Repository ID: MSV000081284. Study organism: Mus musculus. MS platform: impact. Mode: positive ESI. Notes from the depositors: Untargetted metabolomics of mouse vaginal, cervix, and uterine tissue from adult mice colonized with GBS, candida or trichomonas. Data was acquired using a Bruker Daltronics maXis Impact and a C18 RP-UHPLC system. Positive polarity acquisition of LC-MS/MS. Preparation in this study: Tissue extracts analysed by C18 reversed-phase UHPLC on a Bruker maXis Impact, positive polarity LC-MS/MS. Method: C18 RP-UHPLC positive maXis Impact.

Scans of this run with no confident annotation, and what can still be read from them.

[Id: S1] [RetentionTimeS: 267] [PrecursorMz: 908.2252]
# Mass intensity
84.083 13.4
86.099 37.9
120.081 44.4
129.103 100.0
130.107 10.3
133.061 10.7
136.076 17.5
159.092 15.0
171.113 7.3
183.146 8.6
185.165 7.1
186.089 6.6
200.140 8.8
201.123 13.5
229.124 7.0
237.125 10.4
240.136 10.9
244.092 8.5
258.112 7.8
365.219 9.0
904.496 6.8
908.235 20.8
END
By mass alone: 159.092 C10H11N2+, 129.103 C6H13N2O+, 120.081 C8H10N+. No confident formula. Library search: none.

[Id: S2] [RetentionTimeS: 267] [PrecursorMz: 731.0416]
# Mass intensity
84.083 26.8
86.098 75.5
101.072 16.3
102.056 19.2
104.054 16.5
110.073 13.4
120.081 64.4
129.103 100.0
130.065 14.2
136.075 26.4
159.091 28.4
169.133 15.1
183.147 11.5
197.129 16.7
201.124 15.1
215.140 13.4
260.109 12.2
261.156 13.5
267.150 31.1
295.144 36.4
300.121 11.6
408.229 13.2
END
By mass alone: 130.065 C9H8N+, 120.081 C8H10N+, 102.056 C4H8NO2+, 101.072 C4H9N2O+. No confident formula. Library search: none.

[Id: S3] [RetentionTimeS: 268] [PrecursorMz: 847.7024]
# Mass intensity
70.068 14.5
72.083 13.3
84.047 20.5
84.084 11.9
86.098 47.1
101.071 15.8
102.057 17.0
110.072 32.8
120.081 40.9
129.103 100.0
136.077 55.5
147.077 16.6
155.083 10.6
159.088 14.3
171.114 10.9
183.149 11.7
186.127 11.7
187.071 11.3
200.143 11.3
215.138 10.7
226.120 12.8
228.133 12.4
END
By mass alone: 147.077 C5H11N2O3+, 129.103 C6H13N2O+, 120.081 C8H10N+, 101.071 C4H9N2O+. No confident formula. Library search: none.

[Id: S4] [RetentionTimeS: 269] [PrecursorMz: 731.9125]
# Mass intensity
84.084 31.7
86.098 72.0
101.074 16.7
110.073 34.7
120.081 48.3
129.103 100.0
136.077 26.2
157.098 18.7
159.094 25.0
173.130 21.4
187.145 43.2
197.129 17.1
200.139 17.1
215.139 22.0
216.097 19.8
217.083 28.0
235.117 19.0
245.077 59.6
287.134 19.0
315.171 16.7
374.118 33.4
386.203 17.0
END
By mass alone: 157.098 C7H13N2O2+, 136.077 C8H10NO+, 129.103 C6H13N2O+, 120.081 C8H10N+, 86.098 C5H12N+. No confident formula. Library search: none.

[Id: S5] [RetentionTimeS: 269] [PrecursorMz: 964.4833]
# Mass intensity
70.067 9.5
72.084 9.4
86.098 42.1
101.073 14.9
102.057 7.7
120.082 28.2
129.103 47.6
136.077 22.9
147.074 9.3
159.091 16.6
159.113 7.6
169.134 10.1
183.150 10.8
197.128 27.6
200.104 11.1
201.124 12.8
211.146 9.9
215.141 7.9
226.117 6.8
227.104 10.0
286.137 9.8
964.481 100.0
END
By mass alone: 169.134 C9H17N2O+, 159.091 C10H11N2+, 136.077 C8H10NO+, 129.103 C6H13N2O+, 120.082 C8H10N+. No confident formula. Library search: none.

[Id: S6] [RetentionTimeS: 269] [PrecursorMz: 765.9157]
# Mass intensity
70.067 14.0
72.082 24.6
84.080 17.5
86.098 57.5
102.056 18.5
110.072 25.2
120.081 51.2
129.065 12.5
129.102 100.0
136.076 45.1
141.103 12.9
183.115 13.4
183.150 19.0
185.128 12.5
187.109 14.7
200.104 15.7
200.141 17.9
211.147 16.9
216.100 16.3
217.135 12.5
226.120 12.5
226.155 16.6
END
By mass alone: 141.103 C7H13N2O+, 136.076 C8H10NO+, 120.081 C8H10N+, 110.072 C5H8N3+. No confident formula. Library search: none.

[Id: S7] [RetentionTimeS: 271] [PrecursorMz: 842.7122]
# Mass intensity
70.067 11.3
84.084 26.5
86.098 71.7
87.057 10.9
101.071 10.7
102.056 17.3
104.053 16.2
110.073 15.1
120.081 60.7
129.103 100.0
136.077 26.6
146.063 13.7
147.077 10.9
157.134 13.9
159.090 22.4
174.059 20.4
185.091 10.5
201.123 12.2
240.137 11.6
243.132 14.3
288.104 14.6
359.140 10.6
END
By mass alone: 147.077 C5H11N2O3+, 136.077 C8H10NO+, 129.103 C6H13N2O+, 120.081 C8H10N+, 102.056 C4H8NO2+, 101.071 C4H9N2O+. No confident formula. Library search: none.

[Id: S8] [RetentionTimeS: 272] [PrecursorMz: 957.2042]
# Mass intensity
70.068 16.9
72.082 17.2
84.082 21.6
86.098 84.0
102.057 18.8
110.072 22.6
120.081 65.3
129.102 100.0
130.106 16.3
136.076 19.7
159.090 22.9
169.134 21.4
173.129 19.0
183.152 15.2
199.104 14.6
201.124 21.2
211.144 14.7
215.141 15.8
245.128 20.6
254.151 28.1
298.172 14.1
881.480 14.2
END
By mass alone: 136.076 C8H10NO+, 120.081 C8H10N+, 110.072 C5H8N3+. No confident formula. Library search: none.

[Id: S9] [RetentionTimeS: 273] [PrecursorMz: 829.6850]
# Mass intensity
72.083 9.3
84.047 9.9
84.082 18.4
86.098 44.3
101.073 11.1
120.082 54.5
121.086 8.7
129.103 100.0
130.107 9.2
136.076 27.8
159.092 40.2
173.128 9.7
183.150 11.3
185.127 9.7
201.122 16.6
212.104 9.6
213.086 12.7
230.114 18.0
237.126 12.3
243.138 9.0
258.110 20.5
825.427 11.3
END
By mass alone: 159.092 C10H11N2+, 136.076 C8H10NO+, 129.103 C6H13N2O+, 120.082 C8H10N+. No confident formula. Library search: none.

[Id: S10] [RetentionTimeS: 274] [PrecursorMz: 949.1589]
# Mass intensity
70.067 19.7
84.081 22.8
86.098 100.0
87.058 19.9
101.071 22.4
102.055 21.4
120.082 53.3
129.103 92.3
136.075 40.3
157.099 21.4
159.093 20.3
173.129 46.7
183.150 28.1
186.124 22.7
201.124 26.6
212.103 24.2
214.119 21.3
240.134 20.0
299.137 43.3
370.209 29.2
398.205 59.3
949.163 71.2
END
By mass alone: 129.103 C6H13N2O+, 120.082 C8H10N+, 102.055 C4H8NO2+, 101.071 C4H9N2O+, 84.081 C5H10N+. No confident formula. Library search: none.

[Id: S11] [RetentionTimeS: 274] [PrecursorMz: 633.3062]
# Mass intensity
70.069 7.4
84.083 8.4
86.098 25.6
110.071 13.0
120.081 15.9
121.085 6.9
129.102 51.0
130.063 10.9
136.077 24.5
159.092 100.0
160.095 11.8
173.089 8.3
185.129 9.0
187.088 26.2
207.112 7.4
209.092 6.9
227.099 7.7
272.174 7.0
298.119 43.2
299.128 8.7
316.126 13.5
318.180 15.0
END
By mass alone: 159.092 C10H11N2+, 136.077 C8H10NO+, 120.081 C8H10N+. No confident formula. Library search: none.

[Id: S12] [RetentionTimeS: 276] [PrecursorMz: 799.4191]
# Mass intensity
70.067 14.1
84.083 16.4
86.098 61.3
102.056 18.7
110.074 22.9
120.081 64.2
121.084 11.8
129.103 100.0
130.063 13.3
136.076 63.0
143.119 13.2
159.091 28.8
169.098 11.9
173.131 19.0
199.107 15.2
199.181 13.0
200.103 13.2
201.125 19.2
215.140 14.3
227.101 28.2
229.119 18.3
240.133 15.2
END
Tentative composition C35H59N8O13+. Estimated probability 0.56.
Fragment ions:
229.119 C10H17N2O4+
215.140 C10H19N2O3+
201.125 C9H17N2O3+
200.103 C8H14N3O3+
199.181 C11H23N2O+
199.107 C7H13N5O2+•
169.098 C8H13N2O2+
159.091 C10H11N2+
143.119 C7H15N2O+
136.076 C8H10NO+
129.103 C6H13N2O+
120.081 C8H10N+
102.056 C4H8NO2+
Ranked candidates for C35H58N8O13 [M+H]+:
CCC(C)C(NC(=O)C(CO)NC(=O)C(CO)NC(=O)C(NC(=O)C(Cc1ccc(O)cc1)NC(=O)C(NC(=O)C(N)CCCCN)C(C)O)C(C)O)C(=O)O, p=0.16
other, p=0.84

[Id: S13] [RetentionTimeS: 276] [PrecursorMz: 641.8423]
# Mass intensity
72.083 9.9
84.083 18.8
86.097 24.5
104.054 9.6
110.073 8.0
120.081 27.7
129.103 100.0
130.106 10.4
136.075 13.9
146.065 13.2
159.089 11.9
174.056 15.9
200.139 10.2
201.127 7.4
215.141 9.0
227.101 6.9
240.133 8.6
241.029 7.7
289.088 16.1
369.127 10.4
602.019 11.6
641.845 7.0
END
By mass alone: 129.103 C6H13N2O+, 120.081 C8H10N+, 86.097 C5H12N+. No confident formula. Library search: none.

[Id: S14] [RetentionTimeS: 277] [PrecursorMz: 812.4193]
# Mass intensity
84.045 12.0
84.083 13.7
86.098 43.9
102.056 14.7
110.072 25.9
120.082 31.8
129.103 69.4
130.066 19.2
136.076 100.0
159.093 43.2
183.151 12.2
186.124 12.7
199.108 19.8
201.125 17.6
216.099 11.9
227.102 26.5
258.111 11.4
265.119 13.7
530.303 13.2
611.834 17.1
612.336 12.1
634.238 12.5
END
By mass alone: 159.093 C10H11N2+, 136.076 C8H10NO+, 130.066 C9H8N+, 120.082 C8H10N+, 84.045 C4H6NO+. No confident formula. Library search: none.

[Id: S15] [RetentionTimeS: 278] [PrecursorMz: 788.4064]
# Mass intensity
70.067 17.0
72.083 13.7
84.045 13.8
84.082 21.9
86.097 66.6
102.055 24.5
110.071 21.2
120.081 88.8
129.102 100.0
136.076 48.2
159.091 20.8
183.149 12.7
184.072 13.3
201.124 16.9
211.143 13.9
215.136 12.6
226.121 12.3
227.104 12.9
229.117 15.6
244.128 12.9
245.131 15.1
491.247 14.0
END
By mass alone: 136.076 C8H10NO+, 120.081 C8H10N+, 110.071 C5H8N3+, 102.055 C4H8NO2+, 86.097 C5H12N+, 84.082 C5H10N+, 84.045 C4H6NO+. No confident formula. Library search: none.

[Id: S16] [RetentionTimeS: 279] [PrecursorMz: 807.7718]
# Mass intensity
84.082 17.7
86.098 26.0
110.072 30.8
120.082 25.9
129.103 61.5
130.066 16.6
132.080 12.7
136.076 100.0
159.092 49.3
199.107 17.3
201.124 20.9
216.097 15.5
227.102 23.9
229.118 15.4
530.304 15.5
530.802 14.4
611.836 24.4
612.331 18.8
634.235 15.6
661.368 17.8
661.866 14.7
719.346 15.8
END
By mass alone: 159.092 C10H11N2+, 136.076 C8H10NO+, 130.066 C9H8N+, 129.103 C6H13N2O+, 120.082 C8H10N+. No confident formula. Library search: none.

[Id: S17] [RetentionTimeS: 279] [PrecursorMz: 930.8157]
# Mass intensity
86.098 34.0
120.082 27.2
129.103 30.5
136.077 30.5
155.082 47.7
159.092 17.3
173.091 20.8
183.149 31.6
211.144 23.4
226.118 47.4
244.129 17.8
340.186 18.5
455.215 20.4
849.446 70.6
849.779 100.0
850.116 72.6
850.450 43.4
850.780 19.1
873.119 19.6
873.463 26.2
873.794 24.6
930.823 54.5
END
By mass alone: 159.092 C10H11N2+, 136.077 C8H10NO+, 120.082 C8H10N+. No confident formula. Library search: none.

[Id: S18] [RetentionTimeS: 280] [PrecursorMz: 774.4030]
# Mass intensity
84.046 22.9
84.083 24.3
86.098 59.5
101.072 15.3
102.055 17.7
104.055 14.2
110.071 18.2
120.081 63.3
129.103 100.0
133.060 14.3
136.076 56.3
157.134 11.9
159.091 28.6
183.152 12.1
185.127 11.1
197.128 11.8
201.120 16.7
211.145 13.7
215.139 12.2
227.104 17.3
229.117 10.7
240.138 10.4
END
Tentative composition C37H56N7O11+. Estimated probability 0.56.
Fragment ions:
229.117 C8H15N5O3+•
211.145 C11H19N2O2+
197.128 C10H17N2O2+
159.091 C10H11N2+
157.134 C8H17N2O+
136.076 C8H10NO+
129.103 C6H13N2O+
120.081 C8H10N+
110.071 C5H8N3+
102.055 C4H8NO2+
101.072 C4H9N2O+
Ranked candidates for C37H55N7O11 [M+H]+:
CC(C)C(NC(=O)C(N)C(C)O)C(=O)NC(C(=O)NC(Cc1ccc(O)cc1)C(=O)NC(CCCCN)C(=O)NC(Cc1ccc(O)cc1)C(=O)O)C(C)O, p=0.23
other, p=0.77

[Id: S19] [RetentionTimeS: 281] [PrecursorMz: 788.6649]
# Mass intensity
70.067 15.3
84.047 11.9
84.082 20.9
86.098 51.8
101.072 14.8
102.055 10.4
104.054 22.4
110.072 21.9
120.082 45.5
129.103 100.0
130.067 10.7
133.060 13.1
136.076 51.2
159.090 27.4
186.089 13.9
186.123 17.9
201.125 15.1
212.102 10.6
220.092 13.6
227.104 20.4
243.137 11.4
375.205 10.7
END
By mass alone: 129.103 C6H13N2O+, 120.082 C8H10N+, 102.055 C4H8NO2+, 101.072 C4H9N2O+. No confident formula. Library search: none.

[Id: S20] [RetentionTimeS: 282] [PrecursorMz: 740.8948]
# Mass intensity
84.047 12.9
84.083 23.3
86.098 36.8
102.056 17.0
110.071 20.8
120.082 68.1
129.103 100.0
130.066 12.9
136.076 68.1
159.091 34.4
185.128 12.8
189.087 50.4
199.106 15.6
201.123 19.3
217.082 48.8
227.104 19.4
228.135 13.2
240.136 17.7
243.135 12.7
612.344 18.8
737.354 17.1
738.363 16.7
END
By mass alone: 130.066 C9H8N+, 129.103 C6H13N2O+, 110.071 C5H8N3+. No confident formula. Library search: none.

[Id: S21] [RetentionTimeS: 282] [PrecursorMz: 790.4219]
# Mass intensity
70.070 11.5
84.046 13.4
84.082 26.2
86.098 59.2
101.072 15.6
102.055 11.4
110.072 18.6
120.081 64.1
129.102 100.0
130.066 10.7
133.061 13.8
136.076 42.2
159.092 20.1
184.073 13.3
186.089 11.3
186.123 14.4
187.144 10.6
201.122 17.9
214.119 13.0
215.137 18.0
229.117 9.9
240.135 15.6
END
By mass alone: 159.092 C10H11N2+, 120.081 C8H10N+, 102.055 C4H8NO2+. No confident formula. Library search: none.

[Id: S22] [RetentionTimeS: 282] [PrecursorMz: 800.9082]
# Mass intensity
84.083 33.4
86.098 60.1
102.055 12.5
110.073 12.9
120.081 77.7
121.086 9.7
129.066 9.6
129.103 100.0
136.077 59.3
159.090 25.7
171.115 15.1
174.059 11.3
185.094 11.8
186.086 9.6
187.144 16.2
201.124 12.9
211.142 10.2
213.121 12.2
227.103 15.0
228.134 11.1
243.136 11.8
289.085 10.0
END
By mass alone: 136.077 C8H10NO+, 129.103 C6H13N2O+, 129.066 C5H9N2O2+, 120.081 C8H10N+, 102.055 C4H8NO2+, 86.098 C5H12N+. No confident formula. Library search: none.
